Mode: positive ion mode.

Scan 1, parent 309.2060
DOMINANT [> 25 %] | 67.0553 [C5H7+], 69.0710 [C5H9+], 71.0866 [C5H11+], 79.0553 [C6H7+], 81.0709 [C6H9+], 83.0865 [C6H11+], 93.0708 [C7H9+], 95.0500 [C6H7O+], 95.0864 [C7H11+], 99.0813 [C6H11O+], 107.0863 [C8H11+], 109.1020 [C8H13+], 121.1018, 123.0811, 125.0968, 133.1017, 135.1174, 147.1173 [C11H15+], 151.1123 [C10H15O+], 161.1331 [C12H17+], 179.1437 [C12H19O+], 277.2171
INTERMEDIATE [5–25 %] | 55.0554 [C4H7+], 81.0345 [C5H5O+], 97.1021 [C7H13+], 105.0707 [C8H9+], 119.0862 [C9H11+], 149.1331 [C11H17+]
What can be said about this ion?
Ion formula C18H29O4+; adduct and structure open. This scan alone may not settle the call. Confidence 0.94. It comes off at 799 s.

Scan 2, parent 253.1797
DOMINANT [> 25 %] | 95.0864 [C7H11+], 107.0863 [C8H11+], 109.1020 [C8H13+], 113.0606 [C6H9O2+], 119.0863 [C9H11+], 121.1019, 123.0811, 137.0965, 138.1282, 193.1230 [C12H17O2+ (loss of C3H8O)]
INTERMEDIATE [5–25 %] | 69.0709 [C5H9+], 83.0867 [C6H11+], 93.0709 [C7H9+], 97.0657 [C6H9O+], 109.0657 [C7H9O+], 111.0813 [C7H11O+], 114.1286, 123.1175, 125.0968, 133.1017, 135.0809 [C9H11O+], 147.1172 [C11H15+], 149.1330 [C11H17+], 151.1123 [C10H15O+], 175.1123 [C12H15O+ (loss of C3H10O2)], 177.1282 [C12H17O+ (loss of C3H8O2)], 195.1023 [C11H15O3+ (loss of C4H10)], 253.1814 [C15H25O3+ precursor]
What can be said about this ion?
Ion formula C15H25O3+; adduct and structure open. Confidence 1.00. It comes off at 811 s.

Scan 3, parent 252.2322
DOMINANT [> 25 %] | 121.1018, 138.1282 [C9H16N+], 252.2329 [C16H30NO+ precursor]
INTERMEDIATE [5–25 %] | 69.0710 [C5H9+], 81.0709 [C6H9+], 83.0865 [C6H11+], 93.0707 [C7H9+], 95.0864 [C7H11+], 97.0657 [C6H9O+], 107.0863 [C8H11+], 109.0656 [C7H9O+], 109.1019 [C8H13+], 111.0812 [C7H11O+], 113.0604, 114.1284 [C7H16N+], 119.0862 [C9H11+], 123.0811, 123.1176, 125.0604, 125.0967, 133.1016, 135.0809 [C9H11O+], 137.0967, 149.0967, 149.1331 [C11H17+], 175.1124, 177.1283, 193.1231
What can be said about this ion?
C16H30NO+; most likely C16H29NO as [M+H]+. No structure assigned. Confidence 0.81. It comes off at 803 s.

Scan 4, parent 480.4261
DOMINANT [> 25 %] | 57.0710 [C4H9+], 59.0502 [C3H7O+], 69.0709 [C5H9+], 71.0865 [C5H11+], 85.1021 [C6H13+], 103.0761 [C5H11O2+], 109.1018 [C8H13+], 123.0810
INTERMEDIATE [5–25 %] | 55.0553 [C4H7+], 67.0552 [C5H7+], 81.0709 [C6H9+], 83.0865 [C6H11+], 87.0814 [C5H11O+], 89.0607, 95.0864 [C7H11+], 97.0657 [C6H9O+], 97.1020 [C7H13+], 99.0448 [C5H7O2+], 99.1176 [C7H15+], 101.0606 [C5H9O2+], 107.0863 [C8H11+], 111.0811 [C7H11O+], 111.1176 [C8H15+], 113.0603 [C6H9O2+], 117.0918 [C6H13O2+], 121.1018, 123.1173, 271.2632
Identity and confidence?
Ion formula probably C26H58NO6+. Confidence 0.62. It comes off at 838 s.

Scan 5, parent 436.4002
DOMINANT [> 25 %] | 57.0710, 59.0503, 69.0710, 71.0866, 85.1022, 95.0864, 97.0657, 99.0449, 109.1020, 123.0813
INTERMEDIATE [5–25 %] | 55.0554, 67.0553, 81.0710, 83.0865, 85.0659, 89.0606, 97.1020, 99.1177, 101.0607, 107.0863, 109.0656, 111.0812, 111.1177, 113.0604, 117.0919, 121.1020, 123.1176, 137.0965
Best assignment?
By mass alone: 117.0919 C6H13O2+, 113.0604 C6H9O2+, 111.1177 C8H15+, 111.0812 C7H11O+, 109.1020 C8H13+, 109.0656 C7H9O+, 107.0863 C8H11+, 101.0607 C5H9O2+, 99.1177 C7H15+, 99.0449 C5H7O2+, 97.1020 C7H13+, 97.0657 C6H9O+, 95.0864 C7H11+, 89.0606 C4H9O2+, 85.1022 C6H13+, 85.0659 C5H9O+, 83.0865 C6H11+, 81.0710 C6H9+, 71.0866 C5H11+, 69.0710 C5H9+, 67.0553 C5H7+. Possible markers: 89.0606 (polyethylene glycol unit). No confident formula. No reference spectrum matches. It comes off at 868 s.

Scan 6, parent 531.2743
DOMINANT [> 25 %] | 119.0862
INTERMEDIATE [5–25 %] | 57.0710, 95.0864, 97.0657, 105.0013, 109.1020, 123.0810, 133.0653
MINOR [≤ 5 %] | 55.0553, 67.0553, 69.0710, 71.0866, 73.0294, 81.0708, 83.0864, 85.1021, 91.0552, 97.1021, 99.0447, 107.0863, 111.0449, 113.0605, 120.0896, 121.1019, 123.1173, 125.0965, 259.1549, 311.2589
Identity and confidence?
Ranked ion formulas (unconfirmed): C33H39O6+ 0.68; C25H43N2O8S+ 0.11. Assuming C33H39O6+: assigned ions: 133.0653 C9H9O+, 119.0862 C9H11+, 109.1020 C8H13+, 97.1021 C7H13+, 97.0657 C6H9O+, 95.0864 C7H11+, 83.0864 C6H11+, 71.0866 C5H11+, 69.0710 C5H9+, 57.0710 C4H9+. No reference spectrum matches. It comes off at 826 s.

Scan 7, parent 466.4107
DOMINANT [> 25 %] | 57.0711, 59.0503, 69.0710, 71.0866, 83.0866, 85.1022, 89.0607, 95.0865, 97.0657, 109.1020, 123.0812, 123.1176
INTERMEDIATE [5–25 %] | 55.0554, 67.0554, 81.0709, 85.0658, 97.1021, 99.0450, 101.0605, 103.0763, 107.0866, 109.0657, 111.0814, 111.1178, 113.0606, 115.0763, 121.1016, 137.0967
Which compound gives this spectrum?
By mass alone: 115.0763 C6H11O2+, 113.0606 C6H9O2+, 111.1178 C8H15+, 111.0814 C7H11O+, 109.1020 C8H13+, 109.0657 C7H9O+, 107.0866 C8H11+, 103.0763 C5H11O2+, 101.0605 C5H9O2+, 99.0450 C5H7O2+, 97.1021 C7H13+, 97.0657 C6H9O+, 95.0865 C7H11+, 89.0607 C4H9O2+, 85.1022 C6H13+, 85.0658 C5H9O+, 83.0866 C6H11+, 81.0709 C6H9+, 71.0866 C5H11+, 69.0710 C5H9+. Possible markers: 89.0607 (polyethylene glycol unit). No confident formula. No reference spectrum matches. It comes off at 799 s.

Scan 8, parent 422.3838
DOMINANT [> 25 %] | 57.0710 [C4H9+], 59.0503 [C3H7O+], 69.0710 [C5H9+], 71.0866 [C5H11+], 83.0866 [C6H11+], 85.1022 [C6H13+], 95.0865 [C7H11+], 97.0657 [C6H9O+], 97.1021 [C7H13+], 109.1020 [C8H13+], 123.0811, 123.1175
INTERMEDIATE [5–25 %] | 81.0710 [C6H9+], 89.0607, 99.0450 [C5H7O2+], 101.0605 [C5H9O2+], 103.0763 [C5H11O2+], 107.0863 [C8H11+], 109.0657 [C7H9O+], 111.0813 [C7H11O+], 111.1177 [C8H15+], 113.0605 [C6H9O2+], 121.1019, 135.1176, 137.0966, 137.1329 [C10H17+], 151.1487 [C11H19+], 405.3747
Annotation?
Ion formula probably C23H52NO5+. Confidence 0.77. It comes off at 815 s.

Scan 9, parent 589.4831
DOMINANT [> 25 %] | 55.0554 [C4H7+], 57.0711 [C4H9+], 67.0553 [C5H7+], 69.0711 [C5H9+], 71.0866 [C5H11+], 81.0709 [C6H9+], 83.0865 [C6H11+], 93.0708 [C7H9+], 95.0865 [C7H11+], 97.0658 [C6H9O+], 97.1021 [C7H13+], 99.0451 [C5H7O2+], 99.0813 [C6H11O+], 107.0864 [C8H11+], 109.0655 [C7H9O+], 109.1019 [C8H13+], 111.0812 [C7H11O+], 119.0863 [C9H11+], 121.1019, 123.0813, 123.1176, 133.1017, 135.1173, 151.1126 [C10H15O+], 161.1331 [C12H17+], 179.1436 [C12H19O+], 277.2175 [C18H29O2+], 589.4852 [C37H65O5+ precursor]
What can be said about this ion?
Ion formula probably C37H65O5+. Confidence 0.57. It comes off at 833 s.

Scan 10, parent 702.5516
DOMINANT [> 25 %] | 228.2330 [C14H30NO+], 284.2958 [C18H38NO+], 494.4948 [C32H64NO2+], 512.5054 [C32H66NO3+]
INTERMEDIATE [5–25 %] | 60.0455 [C2H6NO+], 81.0709 [C6H9+], 95.0864 [C7H11+], 109.1020 [C8H13+], 266.2851 [C18H36N+], 302.3062 [C18H40NO2+], 495.4981, 513.5084
MINOR [≤ 5 %] | 54.9439, 55.0551, 57.0710, 67.0553 [C5H7+], 69.0710 [C5H9+], 70.0663, 71.0867, 83.0865 [C6H11+], 89.0607, 97.1022 [C7H13+], 123.1174, 254.2853, 267.2898, 285.2990, 476.4840 [C32H62NO+]
What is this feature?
C39H76NO9+; most likely C39H75NO9 as [M+H]+. No structure assigned. Likely class: Sphingolipids. Confidence 0.85. It comes off at 833 s.

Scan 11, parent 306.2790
DOMINANT [> 25 %] | 110.0608 [C6H8NO+], 306.2796 [C20H36NO+ precursor]
INTERMEDIATE [5–25 %] | 57.0710 [C4H9+], 69.0709 [C5H9+], 81.0709 [C6H9+], 83.0866 [C6H11+], 95.0864 [C7H11+], 97.0656 [C6H9O+], 99.0450, 107.0863 [C8H11+], 109.0656 [C7H9O+], 109.1020 [C8H13+], 113.0605, 119.0862 [C9H11+], 121.1018, 123.0812, 123.1176, 124.0763 [C7H10NO+], 133.1019, 137.0965
MINOR [≤ 5 %] | 55.0554 [C4H7+], 71.0866 [C5H11+], 85.0657 [C5H9O+], 101.0603, 111.0447, 111.0813 [C7H11O+], 135.0811 [C9H11O+], 135.1173
What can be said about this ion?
[M+H]+ of C20H35NO; probably 4-(tetradecylamino)phenol, CCCCCCCCCCCCCCNc1ccc(O)cc1 or a near isomer. Confidence 0.77. It comes off at 837 s.
Structure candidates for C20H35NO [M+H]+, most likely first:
- 4-(tetradecylamino)phenol, CCCCCCCCCCCCCCNc1ccc(O)cc1: 0.35
- 4-(12-methyltridecylamino)phenol, CC(C)CCCCCCCCCCCNc1ccc(O)cc1: 0.05
- CCCCCCCCCCCCCNc1ccc(OC)cc1: 0.03
- not listed: 0.57

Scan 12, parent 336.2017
DOMINANT [> 25 %] | 95.0864 [C7H11+], 97.0657 [C6H9O+], 99.0450 [C5H7O2+], 101.0605 [C5H9O2+], 109.0656 [C7H9O+], 109.1019 [C8H13+], 115.0761 [C6H11O2+], 123.0811, 125.0603 [C7H9O2+], 137.0965
INTERMEDIATE [5–25 %] | 55.0554 [C4H7+], 69.0709 [C5H9+], 81.0710 [C6H9+], 83.0865 [C6H11+], 89.0607 [C4H9O2+], 99.0817 [C6H11O+], 107.0864 [C8H11+], 111.0447 [C6H7O2+], 111.0812 [C7H11O+], 113.0606 [C6H9O2+], 119.0863 [C9H11+], 121.1020, 123.1176, 125.0968, 149.1329 [C11H17+], 151.0972 [C6H15O4+], 157.0866 [C8H13O3+], 169.0867 [C9H13O3+]
Which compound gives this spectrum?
C15H30NO7+; most likely C15H26O7 as [M+NH4]+. No structure assigned. Confidence 0.85. It comes off at 869 s.

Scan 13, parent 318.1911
DOMINANT [> 25 %] | 69.0709 [C5H9+], 95.0864 [C7H11+], 97.0656 [C6H9O+], 99.0449 [C5H7O2+], 101.0605 [C5H9O2+], 107.0862 [C8H11+], 109.0654 [C7H9O+], 109.1020 [C8H13+], 111.0812 [C7H11O+], 113.0605 [C6H9O2+], 115.0760 [C6H11O2+], 121.1017, 123.0810, 123.1175, 137.0966, 157.0867 [C8H13O3+], 219.1753
INTERMEDIATE [5–25 %] | 59.0502 [C3H7O+], 83.0865 [C6H11+], 93.0709 [C7H9+], 99.0814 [C6H11O+], 111.0447 [C6H7O2+], 119.0861 [C9H11+], 125.0604 [C7H9O2+], 125.0963, 139.0761 [C8H11O2+], 141.0917 [C8H13O2+], 169.0865 [C9H13O3+]
Annotation?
C15H28NO6+; most likely C15H24O6 as [M+NH4]+. No structure assigned. Confidence 0.89. It comes off at 859 s.

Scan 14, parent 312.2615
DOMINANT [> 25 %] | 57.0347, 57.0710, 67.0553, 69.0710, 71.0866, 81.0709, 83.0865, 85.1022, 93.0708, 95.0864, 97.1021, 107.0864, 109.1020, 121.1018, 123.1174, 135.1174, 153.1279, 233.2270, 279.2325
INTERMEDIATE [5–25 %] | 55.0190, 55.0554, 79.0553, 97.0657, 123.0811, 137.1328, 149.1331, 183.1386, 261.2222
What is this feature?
Ion formula C19H35O3+; adduct and structure open. What was isolated is the M+1 isotope of that ion. Confidence 0.94. It comes off at 825 s.

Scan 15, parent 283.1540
DOMINANT [> 25 %] | 69.0710 [C5H9+], 81.0709 [C6H9+], 83.0866 [C6H11+], 95.0864 [C7H11+], 97.0657 [C6H9O+], 107.0864 [C8H11+], 109.0656 [C7H9O+], 109.1020 [C8H13+], 111.0813 [C7H11O+], 113.0604 [C6H9O2+], 121.1019, 123.0812, 137.0966
INTERMEDIATE [5–25 %] | 57.0710 [C4H9+], 67.0554 [C5H7+], 89.0606 [C4H9O2+], 93.0709 [C7H9+], 97.1021 [C7H13+], 99.0813 [C6H11O+], 111.0449 [C6H7O2+], 119.0863 [C9H11+], 123.1176, 125.0605 [C7H9O2+], 125.0967, 135.1175, 159.1174 [C12H15+], 247.1700, 265.1807
Annotation?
C15H23O5+; most likely C15H22O5 as [M+H]+. No structure assigned. Confidence 0.79. It comes off at 814 s.

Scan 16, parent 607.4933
DOMINANT [> 25 %] | 57.0710 [C4H9+], 67.0554 [C5H7+], 69.0710 [C5H9+], 71.0866 [C5H11+], 81.0709 [C6H9+], 83.0867 [C6H11+], 93.0709 [C7H9+], 95.0865 [C7H11+], 97.0657 [C6H9O+], 97.1023 [C7H13+], 99.0814 [C6H11O+], 107.0865 [C8H11+], 109.1021 [C8H13+], 123.0812, 123.1176, 135.1175, 151.1122 [C10H15O+], 179.1434 [C12H19O+], 277.2174 [C18H29O2+], 313.2747 [C19H37O3+], 351.2540 [C21H35O4+], 383.1416, 439.2053, 495.2685, 551.3328, 589.4837
INTERMEDIATE [5–25 %] | 161.1332 [C12H17+], 327.0796
Identity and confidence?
Ion formula probably C37H67O6+. It comes off at 833 s.

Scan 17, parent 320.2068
DOMINANT [> 25 %] | 95.0865 [C7H11+], 97.0658 [C6H9O+], 99.0450 [C5H7O2+], 99.0814 [C6H11O+], 101.0606 [C5H9O2+], 109.1020 [C8H13+], 113.0605 [C6H9O2+], 123.0812, 127.0761 [C7H11O2+], 288.1968
INTERMEDIATE [5–25 %] | 55.0554 [C4H7+], 69.0345 [C4H5O+], 69.0710 [C5H9+], 81.0710 [C6H9+], 85.0659 [C5H9O+], 107.0864 [C8H11+], 109.0657 [C7H9O+], 111.0450 [C6H7O2+], 111.0813 [C7H11O+], 115.0761 [C6H11O2+], 121.1020, 123.1174, 125.0605 [C7H9O2+], 125.0968, 137.0967, 260.2017, 270.1865, 289.1995
Best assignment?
C15H30NO6+; most likely C15H26O6 as [M+NH4]+. No structure assigned. This scan alone may not settle the call. Confidence 0.85. It comes off at 816 s.
Structure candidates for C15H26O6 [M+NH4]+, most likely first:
- CC1(C)OCC(C2OC(C)(C)OC2C2COC(C)(C)O2)O1: 0.17
- not listed: 0.83

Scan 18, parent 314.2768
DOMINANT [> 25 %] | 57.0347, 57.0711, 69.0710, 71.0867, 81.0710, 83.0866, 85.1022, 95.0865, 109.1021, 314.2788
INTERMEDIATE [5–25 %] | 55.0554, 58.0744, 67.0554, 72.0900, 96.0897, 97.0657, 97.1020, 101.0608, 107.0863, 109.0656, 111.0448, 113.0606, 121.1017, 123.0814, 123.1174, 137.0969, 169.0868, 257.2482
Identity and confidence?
A weak lead: MG 16:0, C19H38O4, [M+H-H2O]+. What was isolated is the M+1 isotope of that ion. Confidence 0.68. It comes off at 821 s.

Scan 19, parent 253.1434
DOMINANT [> 25 %] | 95.0865 [C7H11+], 107.0864 [C8H11+], 109.1020 [C8H13+], 111.0811 [C7H11O+], 113.0606 [C6H9O2+], 119.0862 [C9H11+], 121.1019, 123.0812, 125.0968, 135.0809 [C9H11O+], 137.0966, 138.1283, 175.1122 [C12H15O+ (loss of C2H6O3)], 177.1281 [C12H17O+ (loss of C2H4O3)], 193.1231 [C12H17O2+ (loss of C2H4O2)], 195.1025 [C11H15O3+ (loss of C3H6O)]
INTERMEDIATE [5–25 %] | 69.0710 [C5H9+], 83.0866 [C6H11+], 93.0709 [C7H9+], 97.0657 [C6H9O+], 109.0655 [C7H9O+], 114.1285, 123.1175, 133.1017, 149.1332 [C11H17+], 151.1124 [C10H15O+], 153.0915 [C9H13O2+], 235.1333
Annotation?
C14H21O4+; most likely C14H20O4 as [M+H]+. No structure assigned. Confidence 0.75. It comes off at 818 s.

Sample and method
Listed for the study as a whole: Synechococcus, environmental samples
MS platform: Q Exactive
Method: Pos mode, MS2
Material: algal extract
Project: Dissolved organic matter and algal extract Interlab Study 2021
Tags: Marine water, Phytoplankton
